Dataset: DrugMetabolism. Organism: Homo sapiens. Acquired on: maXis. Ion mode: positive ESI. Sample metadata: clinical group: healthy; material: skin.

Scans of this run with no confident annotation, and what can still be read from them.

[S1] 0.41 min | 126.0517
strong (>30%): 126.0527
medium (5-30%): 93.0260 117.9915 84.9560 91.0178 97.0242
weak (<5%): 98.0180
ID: Ion formula probably C4H9NNaO2+. Another ion of the same compound would help confirm this.

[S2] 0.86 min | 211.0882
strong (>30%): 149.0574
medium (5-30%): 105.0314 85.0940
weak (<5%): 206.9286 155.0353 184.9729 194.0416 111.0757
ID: Ranked ion formulas (unconfirmed): C11H16O2P+, score 0.10. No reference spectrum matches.

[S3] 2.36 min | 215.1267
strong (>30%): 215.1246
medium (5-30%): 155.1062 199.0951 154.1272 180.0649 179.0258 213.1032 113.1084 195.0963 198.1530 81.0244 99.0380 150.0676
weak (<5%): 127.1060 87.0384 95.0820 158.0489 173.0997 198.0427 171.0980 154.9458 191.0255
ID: Mass differences fit C2H4O2 to 155.1062. Fragments with one fitting formula: 113.1084 C6H13N2+. No confident formula. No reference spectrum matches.

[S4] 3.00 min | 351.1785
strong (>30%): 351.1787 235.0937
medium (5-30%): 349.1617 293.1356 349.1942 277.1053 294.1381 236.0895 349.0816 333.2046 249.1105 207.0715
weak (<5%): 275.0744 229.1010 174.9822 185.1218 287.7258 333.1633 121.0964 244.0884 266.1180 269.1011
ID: Ion formula probably C17H28NaO6+. This spectrum alone may not be enough to confirm it. (p = 0.60)

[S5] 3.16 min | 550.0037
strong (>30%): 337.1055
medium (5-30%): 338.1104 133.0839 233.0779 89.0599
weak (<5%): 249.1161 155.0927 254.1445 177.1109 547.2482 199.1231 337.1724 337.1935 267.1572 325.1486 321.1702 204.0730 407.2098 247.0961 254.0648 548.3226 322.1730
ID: Fragments with one fitting formula: 89.0599 C4H9O2+. No confident formula. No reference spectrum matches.

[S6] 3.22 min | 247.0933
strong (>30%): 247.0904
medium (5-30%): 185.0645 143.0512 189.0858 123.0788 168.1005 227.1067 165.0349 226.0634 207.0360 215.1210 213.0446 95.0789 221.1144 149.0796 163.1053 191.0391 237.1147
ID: Ion formula probably C12H16NaO4+. A better scan would help confirm this.

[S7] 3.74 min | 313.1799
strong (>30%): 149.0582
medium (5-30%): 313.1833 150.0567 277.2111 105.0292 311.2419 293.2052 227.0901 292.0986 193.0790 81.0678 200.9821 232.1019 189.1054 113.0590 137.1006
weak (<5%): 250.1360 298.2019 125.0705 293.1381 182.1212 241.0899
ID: Likely formula C20H24O3 ([M+H]+, ion C20H25O3+). (p = 0.71)

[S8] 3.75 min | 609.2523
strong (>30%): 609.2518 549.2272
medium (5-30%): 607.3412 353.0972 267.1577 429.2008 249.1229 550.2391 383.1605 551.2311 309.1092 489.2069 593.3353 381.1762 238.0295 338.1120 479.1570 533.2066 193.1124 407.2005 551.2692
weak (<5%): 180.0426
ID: Mass differences fit C2H4O2 to 549.2272. Ion formula probably C28H42NaO13+. A better scan would help confirm this. (p = 0.81)

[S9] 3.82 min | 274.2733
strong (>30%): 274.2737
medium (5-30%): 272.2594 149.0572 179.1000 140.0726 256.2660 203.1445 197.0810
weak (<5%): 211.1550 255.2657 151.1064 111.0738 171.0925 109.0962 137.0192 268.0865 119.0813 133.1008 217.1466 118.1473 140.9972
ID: Ion formula probably C16H36NO2+. A better scan would help confirm this.

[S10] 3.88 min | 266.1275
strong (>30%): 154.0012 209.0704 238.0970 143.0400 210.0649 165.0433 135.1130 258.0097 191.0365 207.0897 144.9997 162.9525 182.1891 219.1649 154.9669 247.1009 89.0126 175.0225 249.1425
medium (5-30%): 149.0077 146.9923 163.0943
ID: Mass differences fit C2H4 to 238.0970, C4H8 to 210.0649. No confident formula. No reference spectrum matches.

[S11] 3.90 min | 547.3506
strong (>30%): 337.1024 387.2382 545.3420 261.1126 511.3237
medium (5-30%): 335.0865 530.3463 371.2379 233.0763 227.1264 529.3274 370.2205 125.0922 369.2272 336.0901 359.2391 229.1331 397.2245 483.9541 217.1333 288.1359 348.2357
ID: Mass differences fit 2 H2O to 511.3237. Ion formula probably C28H51O10+. A better scan would help confirm this.

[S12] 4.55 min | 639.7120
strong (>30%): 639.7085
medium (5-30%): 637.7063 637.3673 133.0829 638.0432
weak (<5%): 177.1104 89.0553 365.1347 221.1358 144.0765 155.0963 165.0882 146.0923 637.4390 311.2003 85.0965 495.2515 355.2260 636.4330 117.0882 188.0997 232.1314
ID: No confident formula. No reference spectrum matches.

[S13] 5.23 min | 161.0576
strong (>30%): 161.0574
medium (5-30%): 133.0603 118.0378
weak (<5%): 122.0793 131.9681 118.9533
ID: Ion formula probably C8H10NaO2+. A better scan would help confirm this. (p = 0.67)

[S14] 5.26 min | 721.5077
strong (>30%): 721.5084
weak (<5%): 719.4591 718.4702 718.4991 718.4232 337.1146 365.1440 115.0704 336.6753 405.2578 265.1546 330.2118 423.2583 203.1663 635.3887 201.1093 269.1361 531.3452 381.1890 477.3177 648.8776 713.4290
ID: Composition C36H74NaO12+; not identified further. Another ion of the same compound would help confirm this.

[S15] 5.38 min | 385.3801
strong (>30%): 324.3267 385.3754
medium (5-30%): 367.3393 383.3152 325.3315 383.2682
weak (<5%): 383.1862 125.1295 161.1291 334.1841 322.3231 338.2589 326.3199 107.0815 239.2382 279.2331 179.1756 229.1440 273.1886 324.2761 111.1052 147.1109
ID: Likely formula C23H48N2O2 ([M+H]+, ion C23H49N2O2+). A better scan would help confirm this. (p = 0.71).
Possible structures for C23H48N2O2 [M+H]+ (probability): 31% N,N-dimethyl-3-(octadecanoylamino)propan-1-amine oxide, CCCCCCCCCCCCCCCCCC(=O)NCCC[N+](C)(C)[O-]; 69% none of these

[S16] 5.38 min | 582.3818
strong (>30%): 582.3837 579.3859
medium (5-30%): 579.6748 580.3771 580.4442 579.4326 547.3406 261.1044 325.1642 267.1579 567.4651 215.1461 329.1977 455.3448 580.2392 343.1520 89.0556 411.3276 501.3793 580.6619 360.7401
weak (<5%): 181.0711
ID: Mass differences fit H2O + NH3 to 547.3406. No confident formula. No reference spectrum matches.

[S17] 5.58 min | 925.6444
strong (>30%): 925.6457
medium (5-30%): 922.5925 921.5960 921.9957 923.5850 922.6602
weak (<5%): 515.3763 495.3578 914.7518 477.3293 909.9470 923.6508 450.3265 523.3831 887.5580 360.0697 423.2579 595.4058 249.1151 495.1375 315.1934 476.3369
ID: Ion formula probably C46H94NaO16+. Another ion of the same compound would help confirm this.

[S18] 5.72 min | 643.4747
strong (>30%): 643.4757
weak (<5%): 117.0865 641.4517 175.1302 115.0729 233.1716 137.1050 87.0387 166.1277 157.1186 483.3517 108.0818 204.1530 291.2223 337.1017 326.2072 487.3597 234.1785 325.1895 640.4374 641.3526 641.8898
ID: Ion formula probably C36H67O9+. A better scan would help confirm this.

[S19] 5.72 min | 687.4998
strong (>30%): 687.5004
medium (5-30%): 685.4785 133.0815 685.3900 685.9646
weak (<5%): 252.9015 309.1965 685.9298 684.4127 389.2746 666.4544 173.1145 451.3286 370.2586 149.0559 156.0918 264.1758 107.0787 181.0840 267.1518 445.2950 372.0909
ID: Ion formula probably C36H72NaO10+. Another ion of the same compound would help confirm this.

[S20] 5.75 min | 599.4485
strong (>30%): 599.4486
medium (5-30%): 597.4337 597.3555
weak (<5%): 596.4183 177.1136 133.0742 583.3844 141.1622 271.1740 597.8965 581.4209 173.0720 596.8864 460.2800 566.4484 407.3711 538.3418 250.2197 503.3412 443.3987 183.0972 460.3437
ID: Ion formula probably C32H64NaO8+. Another ion of the same compound would help confirm this.

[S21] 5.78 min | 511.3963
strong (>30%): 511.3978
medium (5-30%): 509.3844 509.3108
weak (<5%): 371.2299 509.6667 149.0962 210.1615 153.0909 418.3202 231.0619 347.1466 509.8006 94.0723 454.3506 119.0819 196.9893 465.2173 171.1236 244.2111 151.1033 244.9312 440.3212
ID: Ion formula probably C28H56NaO6+. Another ion of the same compound would help confirm this.

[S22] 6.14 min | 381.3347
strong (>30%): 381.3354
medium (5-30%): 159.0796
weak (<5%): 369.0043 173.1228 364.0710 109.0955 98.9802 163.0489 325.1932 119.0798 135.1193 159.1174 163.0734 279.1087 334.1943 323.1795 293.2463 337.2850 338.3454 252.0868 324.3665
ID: Composition C22H46NaO3+; not identified further. Another ion of the same compound would help confirm this.
